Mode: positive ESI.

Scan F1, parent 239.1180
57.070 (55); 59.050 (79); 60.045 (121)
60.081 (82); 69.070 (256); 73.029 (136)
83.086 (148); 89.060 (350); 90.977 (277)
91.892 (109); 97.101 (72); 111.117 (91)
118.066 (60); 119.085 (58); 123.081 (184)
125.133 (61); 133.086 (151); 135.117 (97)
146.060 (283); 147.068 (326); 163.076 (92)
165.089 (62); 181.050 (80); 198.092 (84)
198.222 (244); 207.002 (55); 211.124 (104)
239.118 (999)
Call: Tentative composition C15H15N2O+. This spectrum alone may not be enough to confirm it. Retention 6.5 min.

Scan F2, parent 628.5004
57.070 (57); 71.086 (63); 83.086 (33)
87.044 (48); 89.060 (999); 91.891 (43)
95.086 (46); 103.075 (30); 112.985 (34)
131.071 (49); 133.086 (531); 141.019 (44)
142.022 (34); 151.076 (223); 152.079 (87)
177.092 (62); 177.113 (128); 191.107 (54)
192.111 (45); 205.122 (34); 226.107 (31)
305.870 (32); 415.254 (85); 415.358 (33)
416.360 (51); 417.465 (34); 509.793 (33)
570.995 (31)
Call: [M+NH4]+ of C32H66O10; a weak lead is CCCCCCCCCCCCCCOCCOCCOCCOCCOCCOCCOCCOCCOCCO or something close to it. Retention 6.5 min.
Annotated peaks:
- 57.070 C4H9+
- 71.086 C5H11+
- 87.044 C4H7O2+
- 89.060 C4H9O2+
- 95.086 C7H11+
- 131.071 C6H11O3+
- 133.086 C6H13O3+
- 141.019 C6H5O4+
- 151.076 C9H11O2+
- 177.092 C11H13O2+
- 177.113 C8H17O4+
- 191.107 C12H15O2+
- 415.254 C18H39O10+
Ranked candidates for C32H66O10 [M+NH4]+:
- 0.60 CCCCCCCCCCCCCCOCCOCCOCCOCCOCCOCCOCCOCCOCCO
- 0.40 not listed

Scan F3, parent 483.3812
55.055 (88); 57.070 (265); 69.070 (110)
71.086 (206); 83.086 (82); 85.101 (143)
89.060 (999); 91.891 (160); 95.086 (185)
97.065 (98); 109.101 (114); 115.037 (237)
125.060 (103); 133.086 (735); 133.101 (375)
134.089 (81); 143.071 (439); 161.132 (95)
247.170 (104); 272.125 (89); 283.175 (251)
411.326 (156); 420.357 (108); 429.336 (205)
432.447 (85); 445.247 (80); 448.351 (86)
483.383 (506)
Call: Tentative composition C30H52NaO3+. Retention 6.5 min.
Annotated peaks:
- 55.055 C4H7+
- 57.070 C4H9+
- 69.070 C5H9+
- 71.086 C5H11+
- 83.086 C6H11+
- 85.101 C6H13+
- 95.086 C7H11+
- 97.065 C6H9O+
- 109.101 C8H13+
- 115.037 C3H8NaO3+
- 125.060 C7H9O2+
- 133.101 C10H13+
- 143.071 C7H11O3+
- 161.132 C12H17+
- 247.170 C16H23O2+
- 483.383 C30H52NaO3+ precursor

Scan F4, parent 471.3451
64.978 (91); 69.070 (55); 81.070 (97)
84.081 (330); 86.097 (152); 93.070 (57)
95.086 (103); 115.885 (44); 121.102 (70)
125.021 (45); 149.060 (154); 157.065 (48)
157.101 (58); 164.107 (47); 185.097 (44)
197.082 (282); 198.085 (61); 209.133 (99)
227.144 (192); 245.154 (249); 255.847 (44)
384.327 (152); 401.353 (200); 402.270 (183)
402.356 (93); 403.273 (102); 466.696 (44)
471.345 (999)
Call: Low-mass fragments fit 157.101 C12H13+, 121.102 C9H13+, 95.086 C7H11+, 93.070 C7H9+, 86.097 C5H12N+, 84.081 C5H10N+, 81.070 C6H9+, 69.070 C5H9+. Often a marker: 86.097 (leucine or isoleucine immonium), 84.081 (lysine or pipecolate immonium); isomers are possible. Retention 6.6 min.

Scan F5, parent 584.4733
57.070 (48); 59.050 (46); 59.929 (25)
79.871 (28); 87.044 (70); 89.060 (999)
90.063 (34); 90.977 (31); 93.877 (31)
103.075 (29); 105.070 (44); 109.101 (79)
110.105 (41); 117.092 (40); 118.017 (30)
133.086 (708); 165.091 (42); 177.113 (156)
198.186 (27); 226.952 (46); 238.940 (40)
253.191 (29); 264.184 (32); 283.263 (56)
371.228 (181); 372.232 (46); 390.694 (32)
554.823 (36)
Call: [M+NH4]+ of C30H62O9; a weak lead is CCCCCCCCCCCCCCOCCOCCOCCOCCOCCOCCOCCOCCO or something close to it. Class: Organooxygen compounds. Retention 6.6 min.
Annotated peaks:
- 57.070 C4H9+
- 59.050 C3H7O+
- 87.044 C4H7O2+
- 89.060 C4H9O2+
- 105.070 C8H9+
- 109.101 C8H13+
- 133.086 C6H13O3+
- 165.091 C10H13O2+
- 177.113 C8H17O4+
- 283.263 C18H35O2+
- 371.228 C16H35O9+
Ranked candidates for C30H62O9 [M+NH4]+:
- 0.57 CCCCCCCCCCCCCCOCCOCCOCCOCCOCCOCCOCCOCCO
- 0.43 not listed

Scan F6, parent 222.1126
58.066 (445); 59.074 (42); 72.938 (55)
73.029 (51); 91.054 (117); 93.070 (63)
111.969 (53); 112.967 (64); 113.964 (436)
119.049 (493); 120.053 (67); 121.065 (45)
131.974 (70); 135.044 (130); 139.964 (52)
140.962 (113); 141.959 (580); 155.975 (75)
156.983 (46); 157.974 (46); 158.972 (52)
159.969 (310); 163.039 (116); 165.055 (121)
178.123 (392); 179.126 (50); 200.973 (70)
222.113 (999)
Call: Tentative composition C12H16NO3+. Retention 6.6 min.
Annotated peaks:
- 58.066 C3H8N+
- 73.029 C3H5O2+
- 91.054 C7H7+
- 93.070 C7H9+
- 119.049 C8H7O+
- 121.065 C8H9O+
- 135.044 C8H7O2+ loss of C4H9NO
- 163.039 C9H7O3+ loss of C3H9N
- 165.055 C9H9O3+ loss of C3H7N
- 178.123 C11H16NO+ loss of CO2
- 222.113 C12H16NO3+ precursor

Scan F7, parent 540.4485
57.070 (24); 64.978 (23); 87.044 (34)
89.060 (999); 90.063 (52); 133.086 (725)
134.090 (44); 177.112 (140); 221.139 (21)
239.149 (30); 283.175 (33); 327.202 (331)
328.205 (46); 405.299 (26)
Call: [M+NH4]+ of C28H58O8; a weak lead is CCCCCCCCCCCCCCOCCOCCOCCOCCOCCOCCOCCO or something close to it. Retention 6.6 min.
Annotated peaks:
- 327.202 C14H31O8+
Ranked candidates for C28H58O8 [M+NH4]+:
- 0.60 CCCCCCCCCCCCCCOCCOCCOCCOCCOCCOCCOCCO
- 0.40 not listed

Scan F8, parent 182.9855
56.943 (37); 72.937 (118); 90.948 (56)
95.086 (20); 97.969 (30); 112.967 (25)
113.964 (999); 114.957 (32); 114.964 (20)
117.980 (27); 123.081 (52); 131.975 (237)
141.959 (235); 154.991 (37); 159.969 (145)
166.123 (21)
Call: Likely inorganic or metal-containing ion. Retention 6.6 min.

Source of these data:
Source: Homo sapiens
Instrument: Q Exactive
Study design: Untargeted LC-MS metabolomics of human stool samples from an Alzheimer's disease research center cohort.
Sample metadata: material: stool
Title: U19 Stanford ADRC Samples
